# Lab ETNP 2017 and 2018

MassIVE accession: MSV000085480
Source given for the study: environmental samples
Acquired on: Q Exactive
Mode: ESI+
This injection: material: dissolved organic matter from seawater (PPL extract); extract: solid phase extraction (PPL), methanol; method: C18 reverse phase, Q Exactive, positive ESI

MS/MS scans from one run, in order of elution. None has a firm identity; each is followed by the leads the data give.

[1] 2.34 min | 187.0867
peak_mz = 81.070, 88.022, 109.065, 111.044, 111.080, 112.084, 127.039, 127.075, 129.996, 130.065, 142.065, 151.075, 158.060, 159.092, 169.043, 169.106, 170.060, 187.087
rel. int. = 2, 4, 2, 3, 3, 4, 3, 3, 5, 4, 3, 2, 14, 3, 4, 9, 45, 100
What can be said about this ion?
Likely formula C11H10N2O ([M+H]+, ion C11H11N2O+).
Assigned peaks: 187.087: C11H11N2O+ (precursor) | 170.060: C11H8NO+ | 159.092: C10H11N2+ | 158.060: C10H8NO+ | 142.065: C10H8N+ | 130.065: C9H8N+ | 109.065: C7H9O+

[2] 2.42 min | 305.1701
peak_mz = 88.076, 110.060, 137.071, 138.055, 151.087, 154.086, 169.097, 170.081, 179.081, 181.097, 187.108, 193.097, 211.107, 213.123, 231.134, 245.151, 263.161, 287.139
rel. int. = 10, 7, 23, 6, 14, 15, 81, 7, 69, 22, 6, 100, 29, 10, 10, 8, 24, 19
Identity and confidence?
Small ions: 169.097 C8H13N2O2+, 154.086 C8H12NO2+, 151.087 C8H11N2O+, 110.060 C6H8NO+, 88.076 C4H10NO+. Formula: undetermined. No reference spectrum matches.

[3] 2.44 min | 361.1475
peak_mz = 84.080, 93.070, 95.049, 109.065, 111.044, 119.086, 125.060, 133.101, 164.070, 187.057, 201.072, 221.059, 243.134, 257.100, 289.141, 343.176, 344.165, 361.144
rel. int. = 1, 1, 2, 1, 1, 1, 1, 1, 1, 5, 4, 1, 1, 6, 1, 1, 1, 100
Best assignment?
Small ions: 125.060 C7H9O2+, 119.086 C9H11+, 109.065 C7H9O+, 95.049 C6H7O+, 93.070 C7H9+, 84.080 C5H10N+. Formula: undetermined. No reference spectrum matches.

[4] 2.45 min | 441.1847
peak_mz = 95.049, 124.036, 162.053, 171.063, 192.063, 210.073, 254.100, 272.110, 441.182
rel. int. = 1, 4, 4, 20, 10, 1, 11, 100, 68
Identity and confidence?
Formula: undetermined. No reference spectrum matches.

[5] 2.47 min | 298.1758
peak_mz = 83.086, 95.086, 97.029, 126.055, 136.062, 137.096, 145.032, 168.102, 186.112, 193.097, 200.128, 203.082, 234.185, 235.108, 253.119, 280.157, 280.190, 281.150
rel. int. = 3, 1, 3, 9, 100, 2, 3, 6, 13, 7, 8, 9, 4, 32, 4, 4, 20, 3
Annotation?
Best ion formula, uncertain: C14H24N3O4+.

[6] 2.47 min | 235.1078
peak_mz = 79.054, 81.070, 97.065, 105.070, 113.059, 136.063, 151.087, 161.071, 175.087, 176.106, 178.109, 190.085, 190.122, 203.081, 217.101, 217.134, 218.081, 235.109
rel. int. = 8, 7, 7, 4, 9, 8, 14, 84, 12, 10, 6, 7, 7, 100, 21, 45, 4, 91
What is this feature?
Best ion formula, uncertain: C12H15N2O3+. The call may need more than this one scan.
Assigned peaks: 235.109: C12H15N2O3+ (precursor) | 218.081: C12H12NO3+ | 203.081: C11H11N2O2+ | 190.085: C11H12NO2+ | 176.106: C11H14NO+ | 175.087: C10H11N2O+ | 161.071: C9H9N2O+ | 151.087: C8H11N2O+ | 113.059: C6H9O2+ | 105.070: C8H9+ | 97.065: C6H9O+ | 81.070: C6H9+ | 79.054: C6H7+

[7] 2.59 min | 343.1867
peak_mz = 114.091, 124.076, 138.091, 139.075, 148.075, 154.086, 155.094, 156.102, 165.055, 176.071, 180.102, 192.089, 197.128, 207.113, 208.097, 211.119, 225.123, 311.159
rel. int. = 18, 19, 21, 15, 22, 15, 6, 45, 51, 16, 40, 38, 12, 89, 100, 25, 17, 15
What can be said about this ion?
Best ion formula, uncertain: C16H27N2O6+.
Assigned peaks: 311.159: C15H23N2O5+ | 225.123: C11H17N2O3+ | 208.097: C11H14NO3+ | 207.113: C11H15N2O2+ | 197.128: C10H17N2O2+ | 192.089: C10H12N2O2+• | 180.102: C10H14NO2+ | 176.071: C10H10NO2+ | 165.055: C9H9O3+ | 156.102: C8H14NO2+ | 154.086: C8H12NO2+ | 148.075: C9H10NO+ | 139.075: C8H11O2+ | 138.091: C8H12NO+ | 124.076: C7H10NO+ | 114.091: C6H12NO+

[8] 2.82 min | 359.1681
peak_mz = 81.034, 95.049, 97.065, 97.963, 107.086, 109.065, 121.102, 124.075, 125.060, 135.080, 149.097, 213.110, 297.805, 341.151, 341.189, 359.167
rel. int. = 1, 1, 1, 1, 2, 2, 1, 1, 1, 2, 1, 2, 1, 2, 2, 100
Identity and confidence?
Best ion formula, uncertain: C15H28NaO8+. Another ion of the same compound would help confirm this.
Assigned peaks: 359.167: C15H28NaO8+ (precursor) | 213.110: C9H18NaO4+ | 149.097: C10H13O+ | 135.080: C9H11O+ | 125.060: C7H9O2+ | 109.065: C7H9O+ | 107.086: C8H11+ | 97.065: C6H9O+ | 95.049: C6H7O+ | 81.034: C5H5O+

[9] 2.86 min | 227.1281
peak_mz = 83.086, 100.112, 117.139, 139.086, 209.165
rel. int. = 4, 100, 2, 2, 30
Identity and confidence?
Best ion formula, uncertain: C12H19O4+. The call may need more than this one scan. Some main peaks are unassigned, so the spectrum may be mixed.

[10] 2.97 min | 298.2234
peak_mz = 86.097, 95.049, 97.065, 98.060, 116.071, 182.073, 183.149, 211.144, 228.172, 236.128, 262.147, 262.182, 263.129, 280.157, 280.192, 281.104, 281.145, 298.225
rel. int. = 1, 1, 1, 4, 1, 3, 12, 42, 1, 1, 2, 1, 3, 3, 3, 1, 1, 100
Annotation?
Small ions: 98.060 C5H8NO+. Formula: undetermined. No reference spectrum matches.

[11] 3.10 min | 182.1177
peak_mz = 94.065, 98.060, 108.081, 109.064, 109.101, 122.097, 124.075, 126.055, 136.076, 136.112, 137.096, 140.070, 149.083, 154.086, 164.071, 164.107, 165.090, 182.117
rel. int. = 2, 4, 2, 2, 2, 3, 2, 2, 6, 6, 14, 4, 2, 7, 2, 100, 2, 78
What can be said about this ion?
Likely formula C10H15NO2 ([M+H]+, ion C10H16NO2+).
Assigned peaks: 182.117: C10H16NO2+ (precursor) | 164.107: C10H14NO+ | 154.086: C8H12NO2+ | 137.096: C9H13O+ | 136.112: C9H14N+ | 136.076: C8H10NO+ | 98.060: C5H8NO+

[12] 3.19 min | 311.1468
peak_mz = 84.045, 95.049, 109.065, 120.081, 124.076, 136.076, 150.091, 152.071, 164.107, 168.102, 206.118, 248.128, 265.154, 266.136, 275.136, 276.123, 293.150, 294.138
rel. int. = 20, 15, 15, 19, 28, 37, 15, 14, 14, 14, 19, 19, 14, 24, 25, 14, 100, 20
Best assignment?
Small ions: 168.102 C9H14NO2+, 164.107 C10H14NO+, 152.071 C8H10NO2+, 150.091 C9H12NO+, 136.076 C8H10NO+, 124.076 C7H10NO+, 120.081 C8H10N+, 109.065 C7H9O+, 95.049 C6H7O+, 84.045 C4H6NO+. Formula: undetermined. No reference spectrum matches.

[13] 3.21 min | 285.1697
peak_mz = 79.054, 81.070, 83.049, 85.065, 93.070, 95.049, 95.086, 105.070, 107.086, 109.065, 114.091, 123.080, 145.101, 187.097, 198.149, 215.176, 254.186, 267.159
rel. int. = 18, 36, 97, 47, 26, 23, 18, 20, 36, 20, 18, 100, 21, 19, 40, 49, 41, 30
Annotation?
Precursor loses H2O to 267.159. Small ions: 123.080 C8H11O+, 114.091 C6H12NO+, 109.065 C7H9O+, 107.086 C8H11+, 105.070 C8H9+, 95.086 C7H11+, 95.049 C6H7O+, 93.070 C7H9+, 85.065 C5H9O+, 83.049 C5H7O+, 81.070 C6H9+, 79.054 C6H7+. Formula: undetermined. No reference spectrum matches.

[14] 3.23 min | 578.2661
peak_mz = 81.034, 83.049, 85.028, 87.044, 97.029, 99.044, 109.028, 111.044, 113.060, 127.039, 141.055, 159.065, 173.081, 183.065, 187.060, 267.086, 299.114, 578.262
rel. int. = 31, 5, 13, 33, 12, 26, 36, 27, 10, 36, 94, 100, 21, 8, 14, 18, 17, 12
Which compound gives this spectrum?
Best ion formula, uncertain: C22H44NO16+.
Ranked candidates for C22H40O16 [M+NH4]+: CCOC1OC(CO)C(OC2OC(CO)C(OC3OC(CO)C(OCC)C(O)C3O)C(O)C2O)C(O)C1O (0.12) | CCCCOC1OC(CO)C(OC2OC(CO)C(OC3OC(CO)C(O)C(O)C3O)C(O)C2O)C(O)C1O (0.08) | CCCCOC1OC(CO)C(O)C(OC2OC(CO)C(O)C(OC3OC(CO)C(O)C(O)C3O)C2O)C1O (0.05) | COC1C(CO)OC(OC2C(CO)OC(OC3C(CO)OC(OC(C)C)C(O)C3O)C(O)C2O)C(O)C1O (0.05) | CCCCOC1OC(COC2OC(CO)C(O)C(O)C2O)C(O)C(OC2OC(CO)C(O)C(O)C2O)C1O (0.05) | other (0.65)
Assigned peaks: 578.262: C22H44NO16+ (precursor) | 299.114: C14H19O7+ | 267.086: C13H15O6+ | 187.060: C8H11O5+ | 183.065: C9H11O4+ | 173.081: C8H13O4+ | 159.065: C7H11O4+ | 141.055: C7H9O3+ | 127.039: C6H7O3+ | 113.060: C6H9O2+ | 111.044: C6H7O2+ | 109.028: C6H5O2+ | 99.044: C5H7O2+ | 97.029: C5H5O2+ | 87.044: C4H7O2+ | 85.028: C4H5O2+ | 83.049: C5H7O+ | 81.034: C5H5O+

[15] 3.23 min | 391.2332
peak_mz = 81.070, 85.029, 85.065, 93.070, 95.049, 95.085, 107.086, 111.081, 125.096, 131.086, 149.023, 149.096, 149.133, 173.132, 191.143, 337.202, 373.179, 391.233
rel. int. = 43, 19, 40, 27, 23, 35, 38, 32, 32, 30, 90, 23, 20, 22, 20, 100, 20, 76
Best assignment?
Best ion formula, uncertain: C19H35O8+.
Assigned peaks: 391.233: C19H35O8+ (precursor) | 337.202: C19H29O5+ | 191.143: C13H19O+ | 173.132: C13H17+ | 149.133: C11H17+ | 149.096: C10H13O+ | 149.023: C8H5O3+ | 131.086: C10H11+ | 125.096: C8H13O+ | 111.081: C7H11O+ | 107.086: C8H11+ | 95.085: C7H11+ | 95.049: C6H7O+ | 93.070: C7H9+ | 85.065: C5H9O+ | 85.029: C4H5O2+ | 81.070: C6H9+

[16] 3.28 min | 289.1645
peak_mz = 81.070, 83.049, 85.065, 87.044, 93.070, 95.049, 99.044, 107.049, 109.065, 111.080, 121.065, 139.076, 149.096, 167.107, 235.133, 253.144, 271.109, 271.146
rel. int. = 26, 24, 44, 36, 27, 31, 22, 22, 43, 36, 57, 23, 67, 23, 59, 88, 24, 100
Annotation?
Precursor loses 2 H2O to 253.144, 3 H2O to 235.133. Small ions: 167.107 C10H15O2+, 139.076 C8H11O2+, 111.080 C7H11O+, 109.065 C7H9O+, 99.044 C5H7O2+, 95.049 C6H7O+, 93.070 C7H9+, 87.044 C4H7O2+, 85.065 C5H9O+, 83.049 C5H7O+, 81.070 C6H9+. Formula: undetermined. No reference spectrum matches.

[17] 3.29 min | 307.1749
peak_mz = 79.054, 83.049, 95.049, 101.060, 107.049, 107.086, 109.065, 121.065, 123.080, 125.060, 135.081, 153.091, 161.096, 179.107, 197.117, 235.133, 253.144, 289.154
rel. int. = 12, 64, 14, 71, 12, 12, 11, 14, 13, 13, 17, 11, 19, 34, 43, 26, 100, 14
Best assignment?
Precursor loses 3 H2O to 253.144. Ranked ion formulas (unconfirmed): C14H27O7+ (93% of fragment height). Top candidate: [M+H]+ of C14H26O7. If C14H27O7+: peaks explained: 253.144 C14H21O4+, 235.133 C14H19O3+, 197.117 C11H17O3+, 179.107 C11H15O2+, 161.096 C11H13O+, 153.091 C9H13O2+, 135.081 C9H11O+, 125.060 C7H9O2+, 123.080 C8H11O+, 121.065 C8H9O+, 109.065 C7H9O+, 107.086 C8H11+, 107.049 C7H7O+, 101.060 C5H9O2+, 95.049 C6H7O+, 83.049 C5H7O+, 79.054 C6H7+. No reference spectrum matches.

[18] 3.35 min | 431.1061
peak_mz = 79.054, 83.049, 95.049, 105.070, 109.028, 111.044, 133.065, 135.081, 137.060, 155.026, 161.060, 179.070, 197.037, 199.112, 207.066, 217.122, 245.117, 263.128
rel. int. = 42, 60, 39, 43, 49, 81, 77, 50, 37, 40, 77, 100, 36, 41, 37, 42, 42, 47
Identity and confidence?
Ranked ion formulas (unconfirmed): C13H24N2O12P+ (100% of fragment height); C18H20N2NaO9+ (95% of fragment height). Top candidate: [M+H]+ of C13H23N2O12P. If C13H24N2O12P+: peaks explained: 207.066 C11H11O4+, 197.037 C9H10O3P+, 179.070 C10H11O3+, 161.060 C10H9O2+, 137.060 C8H9O2+, 135.081 C9H11O+, 133.065 C9H9O+, 111.044 C6H7O2+, 109.028 C6H5O2+, 105.070 C8H9+, 95.049 C6H7O+, 83.049 C5H7O+, 79.054 C6H7+. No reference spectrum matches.

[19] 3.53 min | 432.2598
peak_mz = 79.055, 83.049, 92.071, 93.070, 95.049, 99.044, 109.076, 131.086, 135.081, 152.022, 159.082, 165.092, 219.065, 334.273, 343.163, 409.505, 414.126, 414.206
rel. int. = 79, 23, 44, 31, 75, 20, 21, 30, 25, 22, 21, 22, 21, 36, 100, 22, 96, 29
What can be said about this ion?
Small ions: 135.081 C9H11O+, 131.086 C10H11+, 109.076 C6H9N2+, 99.044 C5H7O2+, 95.049 C6H7O+, 93.070 C7H9+, 92.071 C3H10NO2+, 83.049 C5H7O+, 79.055 C6H7+. Formula: undetermined. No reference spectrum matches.

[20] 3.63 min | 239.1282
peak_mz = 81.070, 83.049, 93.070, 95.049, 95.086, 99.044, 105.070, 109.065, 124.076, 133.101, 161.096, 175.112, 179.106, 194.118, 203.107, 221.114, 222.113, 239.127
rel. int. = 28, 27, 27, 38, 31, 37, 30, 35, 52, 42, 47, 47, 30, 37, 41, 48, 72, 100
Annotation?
Ion formula C13H19O4+; adduct and structure open.
Assigned peaks: 239.127: C13H19O4+ (precursor) | 203.107: C13H15O2+ | 179.106: C11H15O2+ | 175.112: C12H15O+ | 161.096: C11H13O+ | 109.065: C7H9O+ | 105.070: C8H9+ | 99.044: C5H7O2+ | 95.086: C7H11+ | 95.049: C6H7O+ | 93.070: C7H9+ | 83.049: C5H7O+ | 81.070: C6H9+

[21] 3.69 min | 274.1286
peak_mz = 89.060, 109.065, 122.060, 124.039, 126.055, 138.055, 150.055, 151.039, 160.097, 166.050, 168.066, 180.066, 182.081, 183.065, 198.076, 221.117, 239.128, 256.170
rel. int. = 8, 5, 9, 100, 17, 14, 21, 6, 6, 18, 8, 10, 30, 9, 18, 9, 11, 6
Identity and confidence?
Likely formula C12H19NO6 ([M+H]+, ion C12H20NO6+).
Assigned peaks: 198.076: C9H12NO4+ | 183.065: C9H11O4+ | 182.081: C9H12NO3+ | 180.066: C9H10NO3+ | 168.066: C8H10NO3+ | 160.097: C7H14NO3+ | 150.055: C8H8NO2+ | 138.055: C7H8NO2+ | 126.055: C6H8NO2+ | 124.039: C6H6NO2+ | 122.060: C7H8NO+ | 109.065: C7H9O+ | 89.060: C4H9O2+

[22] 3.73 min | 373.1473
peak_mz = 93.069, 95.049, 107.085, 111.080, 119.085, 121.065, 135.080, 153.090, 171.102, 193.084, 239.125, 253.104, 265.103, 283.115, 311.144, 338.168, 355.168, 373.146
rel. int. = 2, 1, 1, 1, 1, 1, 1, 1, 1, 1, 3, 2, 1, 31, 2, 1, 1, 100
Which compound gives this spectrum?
Small ions: 93.069 C7H9+. Ranked ion formulas (unconfirmed): C15H26NaO9+ (78% of fragment height). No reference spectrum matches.

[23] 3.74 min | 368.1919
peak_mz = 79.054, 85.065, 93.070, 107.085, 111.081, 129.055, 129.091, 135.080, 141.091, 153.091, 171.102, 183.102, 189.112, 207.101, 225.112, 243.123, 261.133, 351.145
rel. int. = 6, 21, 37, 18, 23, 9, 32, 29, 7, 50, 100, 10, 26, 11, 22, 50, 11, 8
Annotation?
Best ion formula, uncertain: C15H30NO9+.
Assigned peaks: 261.133: C12H21O6+ | 243.123: C12H19O5+ | 225.112: C12H17O4+ | 207.101: C12H15O3+ | 189.112: C9H17O4+ | 183.102: C10H15O3+ | 171.102: C9H15O3+ | 153.091: C9H13O2+ | 141.091: C8H13O2+ | 135.080: C9H11O+ | 129.091: C7H13O2+ | 129.055: C6H9O3+ | 111.081: C7H11O+ | 107.085: C8H11+ | 93.070: C7H9+ | 85.065: C5H9O+ | 79.054: C6H7+

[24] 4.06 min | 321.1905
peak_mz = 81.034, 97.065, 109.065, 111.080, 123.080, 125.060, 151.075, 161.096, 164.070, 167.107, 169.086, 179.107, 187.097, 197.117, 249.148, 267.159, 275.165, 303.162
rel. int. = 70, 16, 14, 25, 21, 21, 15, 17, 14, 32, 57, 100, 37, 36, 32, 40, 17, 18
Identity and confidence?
Precursor loses 3 H2O to 267.159. Small ions: 111.080 C7H11O+, 109.065 C7H9O+, 97.065 C6H9O+, 81.034 C5H5O+. Ranked ion formulas (unconfirmed): C15H29O7+ (73% of fragment height). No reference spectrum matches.

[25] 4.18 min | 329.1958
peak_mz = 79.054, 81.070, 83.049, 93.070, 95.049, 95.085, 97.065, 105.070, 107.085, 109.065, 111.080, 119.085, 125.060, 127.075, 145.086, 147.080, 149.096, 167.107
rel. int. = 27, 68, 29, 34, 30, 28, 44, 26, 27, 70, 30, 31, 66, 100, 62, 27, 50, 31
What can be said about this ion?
Ranked ion formulas (unconfirmed): C17H29O6+ (100% of fragment height). If C17H29O6+: main product ions: 167.107 C10H15O2+, 149.096 C10H13O+, 147.080 C10H11O+, 127.075 C7H11O2+, 125.060 C7H9O2+, 119.085 C9H11+, 111.080 C7H11O+, 109.065 C7H9O+, 107.085 C8H11+, 105.070 C8H9+, 97.065 C6H9O+, 95.085 C7H11+, 95.049 C6H7O+, 93.070 C7H9+, 83.049 C5H7O+, 81.070 C6H9+, 79.054 C6H7+. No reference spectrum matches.
